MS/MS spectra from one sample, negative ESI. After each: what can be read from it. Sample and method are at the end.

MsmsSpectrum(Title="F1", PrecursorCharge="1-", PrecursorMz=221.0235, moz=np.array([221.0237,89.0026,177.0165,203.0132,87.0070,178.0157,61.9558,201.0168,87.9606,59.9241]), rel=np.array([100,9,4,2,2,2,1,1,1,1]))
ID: Neutral losses: H2O to 203.0132, HF to 201.0168. No formula scored well. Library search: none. RT = 16.6 min CE 40.

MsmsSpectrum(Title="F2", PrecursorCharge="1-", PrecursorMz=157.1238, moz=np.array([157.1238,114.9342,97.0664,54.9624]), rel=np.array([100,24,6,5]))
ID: Ion C9H17O2-, likely [M-H]- of C9H18O2; structure open. RT = 16.7 min CE 40.

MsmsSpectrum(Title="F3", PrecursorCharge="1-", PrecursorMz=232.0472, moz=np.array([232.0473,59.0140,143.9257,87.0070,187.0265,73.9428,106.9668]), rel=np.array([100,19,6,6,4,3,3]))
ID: Tentative composition C8H10NO7-. This scan alone may not settle the call. RT = 16.7 min CE 40.

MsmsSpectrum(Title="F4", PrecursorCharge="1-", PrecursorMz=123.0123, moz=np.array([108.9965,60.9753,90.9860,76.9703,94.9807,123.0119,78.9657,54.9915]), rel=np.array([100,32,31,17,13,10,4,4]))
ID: Tentative composition C3H7O3S-. RT = 16.7 min CE 40.
Peak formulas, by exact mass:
  60.9753 CHOS- (loss of C2H6O2)
  76.9703 CHO2S- (loss of C2H6O)
  90.9860 C2H3O2S- (loss of CH4O)
  94.9807 CH3O3S- (loss of C2H4)
  108.9965 C2H5O3S- (loss of CH2)
  123.0119 C3H7O3S- (precursor)

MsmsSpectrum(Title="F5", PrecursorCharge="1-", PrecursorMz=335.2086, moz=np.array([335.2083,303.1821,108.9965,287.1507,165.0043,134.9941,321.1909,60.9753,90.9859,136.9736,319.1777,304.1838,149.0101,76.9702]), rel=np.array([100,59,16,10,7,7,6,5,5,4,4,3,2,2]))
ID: Neutral losses: CH4O to 303.1821. Ranked ion formulas (unconfirmed): C16H31O7- (score 0.81, explains 50%). Top candidate: [M-H]- of C16H32O7. Assuming C16H31O7-: main product ions: 319.1777 C15H27O7-, 303.1821 C15H27O6-, 287.1507 C14H23O6-, 165.0043 C4H5O7-, 136.9736 C2HO7-, 134.9941 C3H3O6-. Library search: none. RT = 16.6 min CE 40.

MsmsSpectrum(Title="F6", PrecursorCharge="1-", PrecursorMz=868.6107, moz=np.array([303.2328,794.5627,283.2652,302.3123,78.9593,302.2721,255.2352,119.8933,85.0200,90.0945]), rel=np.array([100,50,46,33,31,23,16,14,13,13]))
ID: Probably PC 38:4, C46H84NO8P, as [M+CH3COO]-. RT = 16.7 min CE 40.
Peak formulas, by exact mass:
  78.9593 O3P-
  283.2652 C18H35O2-
  303.2328 C20H31O2-

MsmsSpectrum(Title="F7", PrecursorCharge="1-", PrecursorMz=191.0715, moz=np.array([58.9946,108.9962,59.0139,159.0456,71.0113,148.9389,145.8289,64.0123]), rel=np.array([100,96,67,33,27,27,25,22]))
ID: Neutral losses: CH4O to 159.0456. No formula scored well. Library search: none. RT = 16.7 min CE 40.

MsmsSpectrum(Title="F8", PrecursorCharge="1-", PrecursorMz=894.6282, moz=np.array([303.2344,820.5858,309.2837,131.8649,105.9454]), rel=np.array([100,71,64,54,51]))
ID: The ion is C50H89NO10P-. This scan alone may not settle the call. RT = 16.6 min CE 40.

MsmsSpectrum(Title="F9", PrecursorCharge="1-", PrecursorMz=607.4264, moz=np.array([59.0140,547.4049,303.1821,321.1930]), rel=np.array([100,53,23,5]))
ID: Neutral losses: C2H4O2 to 547.4049. Ranked ion formulas (unconfirmed): C32H63O8S- (score 0.56, explains 76%). Assuming C32H63O8S-: assigned ions: 547.4049 C30H59O6S-, 321.1930 C15H29O7-, 303.1821 C15H27O6-, 59.0140 C2H3O2-. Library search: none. RT = 16.7 min CE 40.

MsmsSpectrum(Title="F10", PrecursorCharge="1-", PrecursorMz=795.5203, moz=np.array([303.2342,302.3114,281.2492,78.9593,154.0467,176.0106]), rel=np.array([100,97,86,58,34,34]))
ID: Ion C44H76O10P-, likely [M-H]- of C44H77O10P; structure open. RT = 16.7 min CE 40.
Peak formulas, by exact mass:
  78.9593 O3P-
  281.2492 C18H33O2-
  303.2342 C20H31O2-

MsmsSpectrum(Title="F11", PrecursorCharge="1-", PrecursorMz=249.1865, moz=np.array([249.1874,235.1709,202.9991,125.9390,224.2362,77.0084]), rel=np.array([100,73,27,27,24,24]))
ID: The ion is C16H25O2-. RT = 16.7 min CE 40.

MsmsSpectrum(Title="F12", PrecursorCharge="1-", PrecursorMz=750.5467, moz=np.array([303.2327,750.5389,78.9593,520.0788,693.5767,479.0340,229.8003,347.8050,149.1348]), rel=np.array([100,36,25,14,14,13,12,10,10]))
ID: Tentative composition C43H77NO7P-. RT = 16.7 min CE 40.

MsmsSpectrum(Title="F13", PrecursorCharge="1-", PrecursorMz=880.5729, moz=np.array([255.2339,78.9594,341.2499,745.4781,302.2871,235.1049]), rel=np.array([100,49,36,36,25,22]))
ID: Tentative composition C48H83NO11P-. This scan alone may not settle the call. RT = 16.7 min CE 40.
Peak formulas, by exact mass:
  78.9594 O3P-
  255.2339 C16H31O2-
  302.2871 C21H36N-
  341.2499 C23H33O2-

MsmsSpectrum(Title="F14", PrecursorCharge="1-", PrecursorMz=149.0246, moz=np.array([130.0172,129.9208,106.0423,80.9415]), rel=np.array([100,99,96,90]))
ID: Tentative composition C8H5O3-. Much of the strong signal is not assigned to this ion. RT = 16.7 min CE 40.

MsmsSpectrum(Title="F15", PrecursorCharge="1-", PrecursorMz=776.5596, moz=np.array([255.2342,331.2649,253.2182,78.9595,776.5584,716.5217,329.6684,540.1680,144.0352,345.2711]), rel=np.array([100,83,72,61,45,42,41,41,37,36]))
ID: Tentative composition C45H79NO7P-. This scan alone may not settle the call. RT = 16.7 min CE 40.
Peak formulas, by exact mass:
  78.9595 O3P-
  253.2182 C16H29O2-
  255.2342 C16H31O2-
  331.2649 C22H35O2-
  776.5584 C45H79NO7P- (precursor)

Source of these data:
Sample origin: Mus musculus
Mass spectrometer: Thermo Q Exactive HF hybrid Orbitrap
Preparation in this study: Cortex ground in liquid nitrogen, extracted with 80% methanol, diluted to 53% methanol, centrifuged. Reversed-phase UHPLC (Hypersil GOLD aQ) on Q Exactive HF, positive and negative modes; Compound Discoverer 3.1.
Genotype: wild type
Strain: FVB129 (wild-type control for FMR1)
Material: anterior cingulate cortex
This injection: chromatography: Reversed phase; Thermo Hypersil GOLD aQ (100 x 2.1mm,1.9um); sample source: Anterior Cingulate Cortex
Study: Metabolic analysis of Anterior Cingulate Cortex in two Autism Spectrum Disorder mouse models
